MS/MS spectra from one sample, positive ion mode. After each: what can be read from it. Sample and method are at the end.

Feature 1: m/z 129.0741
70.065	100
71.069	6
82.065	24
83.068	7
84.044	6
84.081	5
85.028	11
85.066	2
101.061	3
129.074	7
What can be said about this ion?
The ion is C6H10NO2+. What was isolated is the M+1 isotope of that ion. The spectrum may be mixed. Retention time: 1.9 min. Energy setting: 40.

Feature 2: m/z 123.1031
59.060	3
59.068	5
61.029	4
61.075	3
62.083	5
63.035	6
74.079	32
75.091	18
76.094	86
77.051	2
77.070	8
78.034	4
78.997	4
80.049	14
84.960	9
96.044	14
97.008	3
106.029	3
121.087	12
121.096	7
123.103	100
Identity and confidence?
Low-mass fragments fit 80.049 C5H6N+. Retention time: 1.9 min. Energy setting: 40.

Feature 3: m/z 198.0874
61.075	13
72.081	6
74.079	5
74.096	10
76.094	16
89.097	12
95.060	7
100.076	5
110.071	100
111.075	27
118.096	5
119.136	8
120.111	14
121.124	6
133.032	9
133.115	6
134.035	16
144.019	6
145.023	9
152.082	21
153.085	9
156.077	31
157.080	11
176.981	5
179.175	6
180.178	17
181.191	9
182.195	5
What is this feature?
Neutral losses: C2H2O to 156.077, CH2O2 to 152.082. Low-mass fragments fit 156.077 C6H10N3O2+, 152.082 C7H10N3O+, 110.071 C5H8N3+, 100.076 C5H10NO+, 95.060 C5H7N2+, 74.096 C4H12N+, 72.081 C4H10N+. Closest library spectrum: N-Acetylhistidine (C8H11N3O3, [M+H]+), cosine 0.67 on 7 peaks; too weak to name it. Retention time: 2.0 min. Energy setting: 40.

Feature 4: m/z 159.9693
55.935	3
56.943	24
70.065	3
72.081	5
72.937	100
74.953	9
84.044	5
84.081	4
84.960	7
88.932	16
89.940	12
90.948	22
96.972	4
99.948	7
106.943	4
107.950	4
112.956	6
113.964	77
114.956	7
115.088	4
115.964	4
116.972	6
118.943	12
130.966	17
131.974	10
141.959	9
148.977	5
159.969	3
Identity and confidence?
Likely inorganic or metal-containing ion. Retention time: 1.9 min. Energy setting: 40.

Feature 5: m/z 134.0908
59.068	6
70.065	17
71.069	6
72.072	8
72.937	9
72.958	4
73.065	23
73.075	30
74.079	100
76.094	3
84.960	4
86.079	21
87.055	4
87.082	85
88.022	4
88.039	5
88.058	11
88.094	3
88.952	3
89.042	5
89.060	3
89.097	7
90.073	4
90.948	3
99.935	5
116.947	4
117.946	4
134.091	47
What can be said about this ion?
Unassigned. Retention time: 1.9 min. Energy setting: 40.

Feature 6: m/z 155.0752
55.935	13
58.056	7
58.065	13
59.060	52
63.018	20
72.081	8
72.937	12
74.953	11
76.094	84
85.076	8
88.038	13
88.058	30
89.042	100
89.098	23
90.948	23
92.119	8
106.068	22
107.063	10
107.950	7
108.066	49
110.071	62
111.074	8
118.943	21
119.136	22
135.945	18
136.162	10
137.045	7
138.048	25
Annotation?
Neutral losses: NH3 to 138.048. Retention time: 1.9 min. Energy setting: 40.

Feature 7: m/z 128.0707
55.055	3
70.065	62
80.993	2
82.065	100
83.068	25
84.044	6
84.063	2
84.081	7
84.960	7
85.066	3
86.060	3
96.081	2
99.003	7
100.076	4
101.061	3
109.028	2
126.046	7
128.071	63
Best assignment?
Neutral losses: CH2O2 to 82.065. Low-mass fragments fit 84.081 C5H10N+, 84.044 C4H6NO+, 82.065 C5H8N+, 70.065 C4H8N+. Retention time: 1.9 min. Energy setting: 40.

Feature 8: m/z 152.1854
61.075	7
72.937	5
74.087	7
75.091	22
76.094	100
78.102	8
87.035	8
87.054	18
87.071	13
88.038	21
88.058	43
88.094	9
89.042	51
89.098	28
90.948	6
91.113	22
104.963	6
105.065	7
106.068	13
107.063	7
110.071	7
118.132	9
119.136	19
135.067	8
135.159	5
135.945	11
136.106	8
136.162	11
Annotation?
No confident match or formula. The spectrum may be mixed. Retention time: 1.9 min. Energy setting: 40.

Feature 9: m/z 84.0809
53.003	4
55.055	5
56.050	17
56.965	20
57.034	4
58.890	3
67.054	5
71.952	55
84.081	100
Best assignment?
The ion is C5H10N+. Retention time: 1.9 min. Energy setting: 40.

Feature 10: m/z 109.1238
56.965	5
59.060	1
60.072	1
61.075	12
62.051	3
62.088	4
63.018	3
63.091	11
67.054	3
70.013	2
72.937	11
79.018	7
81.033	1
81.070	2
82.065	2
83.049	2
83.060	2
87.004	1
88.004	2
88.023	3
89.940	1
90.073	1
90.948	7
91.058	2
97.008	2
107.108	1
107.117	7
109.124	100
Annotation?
Unknown. Retention time: 2.0 min. Energy setting: 40.

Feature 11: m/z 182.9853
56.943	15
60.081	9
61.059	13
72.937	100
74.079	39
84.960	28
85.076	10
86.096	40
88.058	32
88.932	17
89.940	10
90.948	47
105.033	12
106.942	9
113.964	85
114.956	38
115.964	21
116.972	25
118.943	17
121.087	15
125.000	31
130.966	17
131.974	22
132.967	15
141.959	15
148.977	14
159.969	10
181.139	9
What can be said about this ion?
Likely inorganic or metal-containing ion. Retention time: 1.9 min. Energy setting: 40.

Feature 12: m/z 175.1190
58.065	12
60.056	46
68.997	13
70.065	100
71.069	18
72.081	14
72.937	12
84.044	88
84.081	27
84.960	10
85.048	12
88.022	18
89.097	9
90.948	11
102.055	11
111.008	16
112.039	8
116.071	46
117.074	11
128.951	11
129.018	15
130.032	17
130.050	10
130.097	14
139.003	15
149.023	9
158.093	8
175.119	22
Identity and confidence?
Neutral losses: CH3NO to 130.097. Low-mass fragments fit 158.093 C6H12N3O2+, 130.097 C5H12N3O+, 116.071 C5H10NO2+, 102.055 C4H8NO2+, 84.081 C5H10N+, 84.044 C4H6NO+, 72.081 C4H10N+, 70.065 C4H8N+, 58.065 C3H8N+. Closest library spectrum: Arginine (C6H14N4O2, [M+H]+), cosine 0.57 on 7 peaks; too weak to name it. Retention time: 2.0 min. Energy setting: 40.

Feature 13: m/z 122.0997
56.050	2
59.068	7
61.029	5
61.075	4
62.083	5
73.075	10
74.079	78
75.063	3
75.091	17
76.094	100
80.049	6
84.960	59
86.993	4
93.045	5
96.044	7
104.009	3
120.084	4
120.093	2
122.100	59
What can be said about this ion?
Neutral losses: CH2O2 to 76.094. Retention time: 1.9 min. Energy setting: 40.

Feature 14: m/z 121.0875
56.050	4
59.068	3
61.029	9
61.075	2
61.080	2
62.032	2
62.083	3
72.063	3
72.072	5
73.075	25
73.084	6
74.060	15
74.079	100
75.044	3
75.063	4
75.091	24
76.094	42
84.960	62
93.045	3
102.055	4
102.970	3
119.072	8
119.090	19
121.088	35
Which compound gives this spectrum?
Low-mass fragments fit 61.029 C2H5O2+. The spectrum may be mixed. Retention time: 1.9 min. Energy setting: 40.

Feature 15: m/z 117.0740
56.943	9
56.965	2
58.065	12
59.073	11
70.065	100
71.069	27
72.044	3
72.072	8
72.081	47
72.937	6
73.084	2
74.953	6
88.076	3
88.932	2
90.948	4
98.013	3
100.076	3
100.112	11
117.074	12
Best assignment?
Likely Proline, O=C(O)C1CCCN1 (C5H9NO2, [M+H]+). Likely class: Carboxylic acids and derivatives. What was isolated is the M+1 isotope of that ion. Retention time: 1.9 min. Energy setting: 40.

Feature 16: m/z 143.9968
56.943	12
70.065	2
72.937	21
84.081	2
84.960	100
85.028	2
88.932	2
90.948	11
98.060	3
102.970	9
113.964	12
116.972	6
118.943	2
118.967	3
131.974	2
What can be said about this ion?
Likely inorganic or metal-containing ion. The spectrum may be mixed. Retention time: 1.8 min. Energy setting: 40.

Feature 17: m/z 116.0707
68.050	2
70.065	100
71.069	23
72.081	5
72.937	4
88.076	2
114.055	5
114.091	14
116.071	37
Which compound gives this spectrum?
Neutral losses: CH2O2 to 70.065. Low-mass fragments fit 114.055 C5H8NO2+, 70.065 C4H8N+. Retention time: 1.9 min. Energy setting: 40.

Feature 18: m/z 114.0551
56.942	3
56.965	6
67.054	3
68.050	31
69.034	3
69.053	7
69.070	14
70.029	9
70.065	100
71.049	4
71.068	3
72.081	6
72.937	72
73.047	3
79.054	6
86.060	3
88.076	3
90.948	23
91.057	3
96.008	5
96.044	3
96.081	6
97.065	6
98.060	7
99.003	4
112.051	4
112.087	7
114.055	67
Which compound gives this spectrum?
Neutral losses: CO2 to 70.065, CH2O2 to 68.050. Low-mass fragments fit 98.060 C5H8NO+, 70.065 C4H8N+, 70.029 C3H4NO+, 68.050 C4H6N+. The spectrum may be mixed. Retention time: 1.9 min. Energy setting: 40.

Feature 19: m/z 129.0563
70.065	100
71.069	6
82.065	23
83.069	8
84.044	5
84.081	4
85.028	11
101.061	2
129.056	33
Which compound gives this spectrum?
Low-mass fragments fit 85.028 C4H5O2+. Retention time: 1.9 min. Energy setting: 40.

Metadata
Organism: Caenorhabditis elegans
Extract: Unfractionated
Treatment: heat shock
Method: positive mode
Project: Heatshock response of C. elegans using IROA (II)
Repository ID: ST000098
